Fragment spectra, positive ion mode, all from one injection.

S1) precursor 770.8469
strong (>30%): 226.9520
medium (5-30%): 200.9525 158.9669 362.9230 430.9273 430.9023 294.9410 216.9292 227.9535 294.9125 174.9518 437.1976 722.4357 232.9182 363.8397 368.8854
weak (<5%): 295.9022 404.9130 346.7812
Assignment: Probably not a sample metabolite as such: salt cluster ion, C11H7O18F6Na10+. RT 9.3 min.

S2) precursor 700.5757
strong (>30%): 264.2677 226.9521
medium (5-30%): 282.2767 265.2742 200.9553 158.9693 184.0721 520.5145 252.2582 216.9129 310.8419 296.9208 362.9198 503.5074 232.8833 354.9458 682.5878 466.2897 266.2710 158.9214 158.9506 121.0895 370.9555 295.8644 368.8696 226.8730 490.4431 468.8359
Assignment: Neutral losses: C6H12O6 to 520.5145. C40H78NO8+; most likely C40H77NO8 as [M+H]+. No structure assigned. RT 8.7 min.

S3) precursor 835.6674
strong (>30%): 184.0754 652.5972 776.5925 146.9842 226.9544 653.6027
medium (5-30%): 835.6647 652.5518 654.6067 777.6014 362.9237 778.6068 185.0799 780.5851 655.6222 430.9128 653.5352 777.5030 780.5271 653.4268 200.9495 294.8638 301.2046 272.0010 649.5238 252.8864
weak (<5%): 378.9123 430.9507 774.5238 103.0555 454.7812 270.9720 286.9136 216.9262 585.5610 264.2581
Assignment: Tentative composition C47H93N2NaO6P+. Class: Sphingolipids. RT 8.3 min.

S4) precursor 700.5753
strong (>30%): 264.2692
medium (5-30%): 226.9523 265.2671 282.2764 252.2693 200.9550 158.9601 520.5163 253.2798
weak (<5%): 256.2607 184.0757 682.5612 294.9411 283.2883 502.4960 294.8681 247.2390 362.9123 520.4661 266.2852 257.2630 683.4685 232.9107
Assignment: Tentatively the lipid HexCer 34:1;O2 (C40H77NO8, [M+H]+). This scan alone may not settle the call. RT 8.7 min.

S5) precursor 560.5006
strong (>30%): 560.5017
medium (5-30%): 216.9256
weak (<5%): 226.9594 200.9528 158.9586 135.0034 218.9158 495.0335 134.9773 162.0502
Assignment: Reads as inorganic or metal-containing ion. RT 9.4 min.

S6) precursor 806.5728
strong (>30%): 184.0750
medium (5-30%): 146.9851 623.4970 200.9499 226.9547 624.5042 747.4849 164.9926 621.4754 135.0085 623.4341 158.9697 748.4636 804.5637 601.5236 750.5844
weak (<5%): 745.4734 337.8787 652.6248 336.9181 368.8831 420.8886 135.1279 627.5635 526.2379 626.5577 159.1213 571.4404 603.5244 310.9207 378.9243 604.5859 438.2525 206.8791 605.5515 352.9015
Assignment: Likely the lipid PC 38:6 (C46H80NO8P, [M+H]+). This scan alone may not settle the call. RT 8.8 min.

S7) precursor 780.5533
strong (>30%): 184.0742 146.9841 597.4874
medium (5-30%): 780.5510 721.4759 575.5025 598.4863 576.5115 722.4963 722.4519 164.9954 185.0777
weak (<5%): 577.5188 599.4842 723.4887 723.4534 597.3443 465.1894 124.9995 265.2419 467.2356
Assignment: Tentative composition C42H80NNaO8P+. Class: Glycerophospholipids. RT 8.4 min.

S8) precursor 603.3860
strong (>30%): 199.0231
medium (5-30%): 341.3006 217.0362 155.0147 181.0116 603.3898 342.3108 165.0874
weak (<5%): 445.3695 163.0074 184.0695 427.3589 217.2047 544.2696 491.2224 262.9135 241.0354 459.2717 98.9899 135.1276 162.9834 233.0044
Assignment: Tentative composition C33H56NaO8+. This scan alone may not settle the call. RT 6.8 min.

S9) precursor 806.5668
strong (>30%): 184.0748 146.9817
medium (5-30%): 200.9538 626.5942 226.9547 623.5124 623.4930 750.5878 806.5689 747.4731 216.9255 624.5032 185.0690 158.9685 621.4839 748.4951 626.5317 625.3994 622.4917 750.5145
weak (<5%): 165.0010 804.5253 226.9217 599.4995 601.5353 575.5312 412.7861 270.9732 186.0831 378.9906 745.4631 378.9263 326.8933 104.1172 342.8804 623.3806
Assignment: C46H81NO8P+; most likely C46H80NO8P as [M+H]+. No structure assigned. Class: Glycerophospholipids. RT 8.7 min.

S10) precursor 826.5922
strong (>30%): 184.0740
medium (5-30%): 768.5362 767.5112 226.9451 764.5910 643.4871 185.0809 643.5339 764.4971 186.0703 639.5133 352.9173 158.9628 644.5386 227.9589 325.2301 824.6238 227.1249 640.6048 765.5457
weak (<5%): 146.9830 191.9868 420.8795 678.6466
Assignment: Fragments: 185.0809 C9H13O4+, 184.0740 C5H15NO4P+. C46H85NO9P+; most likely C46H84NO9P as [M+H]+. No structure assigned. Class: Glycerophospholipids. RT 7.8 min.

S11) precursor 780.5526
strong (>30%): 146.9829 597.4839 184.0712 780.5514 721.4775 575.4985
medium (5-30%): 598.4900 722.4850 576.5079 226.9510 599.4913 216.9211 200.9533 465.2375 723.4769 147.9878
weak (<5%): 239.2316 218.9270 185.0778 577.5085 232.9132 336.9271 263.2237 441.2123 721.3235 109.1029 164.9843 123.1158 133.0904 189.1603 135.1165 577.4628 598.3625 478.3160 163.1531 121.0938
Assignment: Fragments: 721.4775 C39H71NaO8P+, 465.2375 C23H39NaO6P+, 146.9829 C2H5NaO4P+. Tentatively the lipid PC 34:2 (C42H80NO8P, [M+Na]+). RT 9.0 min.

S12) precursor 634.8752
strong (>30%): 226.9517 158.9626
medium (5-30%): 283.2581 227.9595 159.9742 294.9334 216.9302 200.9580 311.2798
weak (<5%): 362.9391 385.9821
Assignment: Reads as inorganic or metal-containing ion. RT 9.3 min.

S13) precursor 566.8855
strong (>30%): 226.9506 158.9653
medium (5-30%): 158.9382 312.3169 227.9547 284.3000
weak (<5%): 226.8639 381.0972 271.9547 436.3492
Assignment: Reads as inorganic or metal-containing ion. RT 9.3 min.

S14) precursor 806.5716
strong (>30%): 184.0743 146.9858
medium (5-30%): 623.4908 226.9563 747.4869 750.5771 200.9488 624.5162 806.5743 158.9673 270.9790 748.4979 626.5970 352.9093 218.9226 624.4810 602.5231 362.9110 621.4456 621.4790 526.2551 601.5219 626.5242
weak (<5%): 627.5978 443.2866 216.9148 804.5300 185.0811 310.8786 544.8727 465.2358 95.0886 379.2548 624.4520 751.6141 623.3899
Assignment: Main product ions: 750.5771 C44H81NO6P+, 621.4456 C33H66O8P+, 184.0743 C5H15NO4P+. Likely the lipid PC 38:6 (C46H80NO8P, [M+H]+). RT 8.7 min.

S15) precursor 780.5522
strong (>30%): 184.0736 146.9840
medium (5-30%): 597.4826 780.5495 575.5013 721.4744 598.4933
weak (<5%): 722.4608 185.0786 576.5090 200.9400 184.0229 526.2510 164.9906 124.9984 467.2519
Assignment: Tentative composition C42H80NNaO8P+. Class: Glycerophospholipids. RT 8.4 min.

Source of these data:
Source given for the study: animalia
Instrument: maXis
Preparation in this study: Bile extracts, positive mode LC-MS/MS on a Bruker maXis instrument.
Material: bile
Method: positive mode LC-MS/MS, maXis
Study: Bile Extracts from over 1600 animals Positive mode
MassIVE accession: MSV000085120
